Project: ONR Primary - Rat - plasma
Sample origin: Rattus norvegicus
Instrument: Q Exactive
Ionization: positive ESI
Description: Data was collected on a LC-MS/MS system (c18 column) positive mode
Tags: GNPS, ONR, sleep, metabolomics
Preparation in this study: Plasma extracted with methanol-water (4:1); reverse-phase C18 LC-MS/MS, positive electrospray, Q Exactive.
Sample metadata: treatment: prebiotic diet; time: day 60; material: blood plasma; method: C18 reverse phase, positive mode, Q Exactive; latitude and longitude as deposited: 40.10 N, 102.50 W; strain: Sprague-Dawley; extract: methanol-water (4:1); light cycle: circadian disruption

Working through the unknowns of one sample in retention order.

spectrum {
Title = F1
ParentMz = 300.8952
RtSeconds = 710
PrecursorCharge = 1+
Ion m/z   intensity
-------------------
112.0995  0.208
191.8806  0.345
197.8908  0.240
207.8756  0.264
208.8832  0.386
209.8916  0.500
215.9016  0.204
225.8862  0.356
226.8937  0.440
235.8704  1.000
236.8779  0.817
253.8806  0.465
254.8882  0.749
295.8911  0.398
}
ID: Likely inorganic or metal-containing ion. Estimated probability 0.80.

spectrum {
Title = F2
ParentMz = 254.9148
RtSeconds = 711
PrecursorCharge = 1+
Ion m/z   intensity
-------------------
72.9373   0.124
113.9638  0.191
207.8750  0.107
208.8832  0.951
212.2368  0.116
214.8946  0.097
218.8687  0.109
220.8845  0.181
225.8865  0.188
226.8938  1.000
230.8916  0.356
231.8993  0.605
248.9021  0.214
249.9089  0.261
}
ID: Likely inorganic or metal-containing ion. Estimated probability 0.80.

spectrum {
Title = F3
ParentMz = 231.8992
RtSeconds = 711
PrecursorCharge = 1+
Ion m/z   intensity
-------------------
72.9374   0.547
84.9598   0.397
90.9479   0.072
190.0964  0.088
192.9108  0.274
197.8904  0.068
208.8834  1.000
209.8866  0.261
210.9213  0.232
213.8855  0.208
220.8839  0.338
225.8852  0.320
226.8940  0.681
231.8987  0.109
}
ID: Likely inorganic or metal-containing ion. Estimated probability 0.80.

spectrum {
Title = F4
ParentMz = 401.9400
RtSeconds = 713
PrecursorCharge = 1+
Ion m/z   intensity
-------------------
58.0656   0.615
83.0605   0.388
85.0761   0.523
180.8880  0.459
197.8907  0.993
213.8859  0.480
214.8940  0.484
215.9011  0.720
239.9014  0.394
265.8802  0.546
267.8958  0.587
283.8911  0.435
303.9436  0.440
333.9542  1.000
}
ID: Likely inorganic or metal-containing ion. Estimated probability 0.80.

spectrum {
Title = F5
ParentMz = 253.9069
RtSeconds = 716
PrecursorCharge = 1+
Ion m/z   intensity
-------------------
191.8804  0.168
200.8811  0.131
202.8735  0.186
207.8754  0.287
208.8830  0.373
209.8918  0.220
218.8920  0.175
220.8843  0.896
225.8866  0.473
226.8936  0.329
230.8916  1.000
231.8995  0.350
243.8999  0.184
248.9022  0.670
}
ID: Likely inorganic or metal-containing ion. Estimated probability 0.80.

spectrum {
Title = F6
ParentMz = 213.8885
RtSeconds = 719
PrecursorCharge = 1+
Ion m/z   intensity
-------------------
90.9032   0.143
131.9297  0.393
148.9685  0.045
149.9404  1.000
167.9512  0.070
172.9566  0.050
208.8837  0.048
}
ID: Likely inorganic or metal-containing ion. Estimated probability 0.80.

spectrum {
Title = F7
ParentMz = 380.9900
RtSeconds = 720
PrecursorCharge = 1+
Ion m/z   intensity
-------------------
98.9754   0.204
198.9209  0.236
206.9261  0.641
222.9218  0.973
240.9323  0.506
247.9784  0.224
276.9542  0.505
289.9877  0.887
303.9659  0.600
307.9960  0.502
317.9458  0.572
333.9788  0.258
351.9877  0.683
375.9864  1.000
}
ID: Likely inorganic or metal-containing ion. Estimated probability 0.80.

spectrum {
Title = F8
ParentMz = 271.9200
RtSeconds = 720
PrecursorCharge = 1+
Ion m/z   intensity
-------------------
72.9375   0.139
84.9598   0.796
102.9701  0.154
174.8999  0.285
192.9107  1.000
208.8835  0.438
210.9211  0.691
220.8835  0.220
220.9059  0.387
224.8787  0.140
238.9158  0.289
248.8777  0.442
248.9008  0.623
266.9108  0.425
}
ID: Likely inorganic or metal-containing ion. Estimated probability 0.80.

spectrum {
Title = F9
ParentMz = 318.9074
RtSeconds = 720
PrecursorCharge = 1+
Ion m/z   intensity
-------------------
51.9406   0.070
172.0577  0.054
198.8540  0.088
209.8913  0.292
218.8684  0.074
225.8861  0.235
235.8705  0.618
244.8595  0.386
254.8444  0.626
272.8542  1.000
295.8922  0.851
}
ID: Likely inorganic or metal-containing ion. Estimated probability 0.80.

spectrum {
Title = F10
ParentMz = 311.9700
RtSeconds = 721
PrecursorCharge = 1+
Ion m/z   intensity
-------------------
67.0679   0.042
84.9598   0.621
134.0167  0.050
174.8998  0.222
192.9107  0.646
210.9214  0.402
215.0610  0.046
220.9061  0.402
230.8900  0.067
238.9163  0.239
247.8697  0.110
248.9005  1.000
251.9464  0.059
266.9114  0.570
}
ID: Likely inorganic or metal-containing ion. Estimated probability 0.80.

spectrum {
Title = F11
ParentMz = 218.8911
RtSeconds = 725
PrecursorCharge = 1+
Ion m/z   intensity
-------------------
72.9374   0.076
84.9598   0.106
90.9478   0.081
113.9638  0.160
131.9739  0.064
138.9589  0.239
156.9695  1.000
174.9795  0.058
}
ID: Likely inorganic or metal-containing ion. Estimated probability 0.80.

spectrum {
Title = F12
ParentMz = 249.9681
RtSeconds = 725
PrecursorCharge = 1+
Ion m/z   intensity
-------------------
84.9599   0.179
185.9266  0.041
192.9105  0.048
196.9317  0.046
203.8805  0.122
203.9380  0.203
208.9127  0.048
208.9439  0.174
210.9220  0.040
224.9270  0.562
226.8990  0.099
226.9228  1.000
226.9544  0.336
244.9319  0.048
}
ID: Likely inorganic or metal-containing ion. Estimated probability 0.80.

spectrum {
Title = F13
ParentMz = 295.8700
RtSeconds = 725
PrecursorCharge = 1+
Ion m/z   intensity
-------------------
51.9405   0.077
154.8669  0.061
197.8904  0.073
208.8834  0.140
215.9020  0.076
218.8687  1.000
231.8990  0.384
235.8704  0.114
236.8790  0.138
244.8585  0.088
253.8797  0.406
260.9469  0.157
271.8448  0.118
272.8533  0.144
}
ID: Likely inorganic or metal-containing ion. Estimated probability 0.80.

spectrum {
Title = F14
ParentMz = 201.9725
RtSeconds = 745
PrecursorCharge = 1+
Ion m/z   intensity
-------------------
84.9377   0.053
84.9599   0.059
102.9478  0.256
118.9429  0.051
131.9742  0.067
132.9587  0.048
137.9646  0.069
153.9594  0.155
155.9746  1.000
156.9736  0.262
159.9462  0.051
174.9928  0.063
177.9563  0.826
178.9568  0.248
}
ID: Likely inorganic or metal-containing ion. Estimated probability 0.80.

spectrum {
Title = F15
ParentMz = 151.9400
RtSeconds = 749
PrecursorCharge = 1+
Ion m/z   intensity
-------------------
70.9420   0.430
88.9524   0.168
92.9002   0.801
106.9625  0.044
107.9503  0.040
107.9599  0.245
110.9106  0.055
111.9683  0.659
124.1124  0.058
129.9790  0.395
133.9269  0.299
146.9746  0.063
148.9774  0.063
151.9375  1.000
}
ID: Likely inorganic or metal-containing ion. Estimated probability 0.80.
